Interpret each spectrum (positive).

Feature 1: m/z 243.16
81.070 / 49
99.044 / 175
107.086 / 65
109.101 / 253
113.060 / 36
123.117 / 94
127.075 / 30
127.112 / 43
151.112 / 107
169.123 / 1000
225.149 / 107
Small ions: 169.123 C10H17O2+, 151.112 C10H15O+, 123.117 C9H15+, 109.101 C8H13+, 107.086 C8H11+, 99.044 C5H7O2+. Elutes at 461 s.

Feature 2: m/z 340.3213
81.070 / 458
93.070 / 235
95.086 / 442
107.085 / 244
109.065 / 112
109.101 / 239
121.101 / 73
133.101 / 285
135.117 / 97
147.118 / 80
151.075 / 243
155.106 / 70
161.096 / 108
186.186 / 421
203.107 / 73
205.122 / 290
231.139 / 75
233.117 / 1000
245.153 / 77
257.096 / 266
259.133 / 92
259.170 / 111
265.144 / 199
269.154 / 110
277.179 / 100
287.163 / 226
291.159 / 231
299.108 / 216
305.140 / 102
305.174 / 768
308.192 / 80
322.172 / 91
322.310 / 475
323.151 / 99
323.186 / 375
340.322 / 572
Small ions: 135.117 C10H15+, 133.101 C10H13+, 121.101 C9H13+, 109.101 C8H13+, 109.065 C7H9O+, 107.085 C8H11+, 95.086 C7H11+, 93.070 C7H9+, 81.070 C6H9+. Elutes at 450 s.

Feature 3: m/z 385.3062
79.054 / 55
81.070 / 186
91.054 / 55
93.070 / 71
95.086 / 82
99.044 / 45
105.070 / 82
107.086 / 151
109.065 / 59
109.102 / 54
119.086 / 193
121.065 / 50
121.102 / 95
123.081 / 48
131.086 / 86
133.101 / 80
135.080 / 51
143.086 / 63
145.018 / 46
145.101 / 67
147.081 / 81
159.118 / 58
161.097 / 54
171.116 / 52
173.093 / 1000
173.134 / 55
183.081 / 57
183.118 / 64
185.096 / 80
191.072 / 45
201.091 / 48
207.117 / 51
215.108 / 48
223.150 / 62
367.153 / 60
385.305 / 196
Small ions: 173.093 C7H13N2O3+, 159.118 C12H15+, 145.101 C11H13+, 143.086 C11H11+, 133.101 C10H13+, 131.086 C10H11+, 121.102 C9H13+, 119.086 C9H11+, 109.102 C8H13+, 109.065 C7H9O+, 107.086 C8H11+, 105.070 C8H9+, 95.086 C7H11+, 93.070 C7H9+, 91.054 C7H7+, 81.070 C6H9+, 79.054 C6H7+. Elutes at 489 s.

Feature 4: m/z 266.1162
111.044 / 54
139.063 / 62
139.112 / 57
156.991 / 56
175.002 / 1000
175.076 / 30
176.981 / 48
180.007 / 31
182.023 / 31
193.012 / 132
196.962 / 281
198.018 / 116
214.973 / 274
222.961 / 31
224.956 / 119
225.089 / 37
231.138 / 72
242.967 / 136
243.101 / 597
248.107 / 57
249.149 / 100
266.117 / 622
Small ions: 139.112 C9H15O+, 111.044 C6H7O2+. Elutes at 429 s.

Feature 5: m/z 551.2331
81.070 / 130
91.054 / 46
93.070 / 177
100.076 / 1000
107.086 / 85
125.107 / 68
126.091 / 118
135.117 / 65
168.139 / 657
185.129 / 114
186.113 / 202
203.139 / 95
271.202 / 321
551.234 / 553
Small ions: 168.139 C10H18NO+, 135.117 C10H15+, 126.091 C7H12NO+, 125.107 C7H13N2+, 107.086 C8H11+, 100.076 C5H10NO+, 93.070 C7H9+, 81.070 C6H9+. Elutes at 433 s.

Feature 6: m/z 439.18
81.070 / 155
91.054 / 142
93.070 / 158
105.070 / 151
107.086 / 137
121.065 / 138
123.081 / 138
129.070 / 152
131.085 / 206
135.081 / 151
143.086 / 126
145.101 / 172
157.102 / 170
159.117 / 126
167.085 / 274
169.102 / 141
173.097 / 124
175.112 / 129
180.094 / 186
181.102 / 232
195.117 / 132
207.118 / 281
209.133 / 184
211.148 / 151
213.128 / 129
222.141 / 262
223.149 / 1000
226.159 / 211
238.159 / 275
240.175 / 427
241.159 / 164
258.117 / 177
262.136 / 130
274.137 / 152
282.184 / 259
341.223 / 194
Reads as calcium adduct ion (CaC13H34N3O9Na+). Estimated probability 0.54. Elutes at 401 s.

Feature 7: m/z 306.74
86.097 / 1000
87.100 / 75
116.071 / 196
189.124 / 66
Small ions: 86.097 C5H12N+. Elutes at 503 s.

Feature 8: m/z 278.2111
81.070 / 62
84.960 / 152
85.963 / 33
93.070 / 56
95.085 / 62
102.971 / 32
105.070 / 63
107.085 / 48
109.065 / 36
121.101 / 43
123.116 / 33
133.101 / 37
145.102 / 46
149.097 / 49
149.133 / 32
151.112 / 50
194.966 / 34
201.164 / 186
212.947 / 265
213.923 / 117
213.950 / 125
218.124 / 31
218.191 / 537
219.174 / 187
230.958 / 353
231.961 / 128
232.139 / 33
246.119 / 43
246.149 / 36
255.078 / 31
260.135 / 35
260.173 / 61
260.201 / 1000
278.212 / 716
Small ions: 151.112 C10H15O+, 105.070 C8H9+, 95.085 C7H11+, 93.070 C7H9+, 81.070 C6H9+. Elutes at 500 s.

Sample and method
Species named by the depositors: Pseudonitzschia
MS platform: Q-Exactive
Extract: unfiltered
Material: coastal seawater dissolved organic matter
Setting: coastal seawater site
Title: Pseudonitzschia Metabolomes
Repository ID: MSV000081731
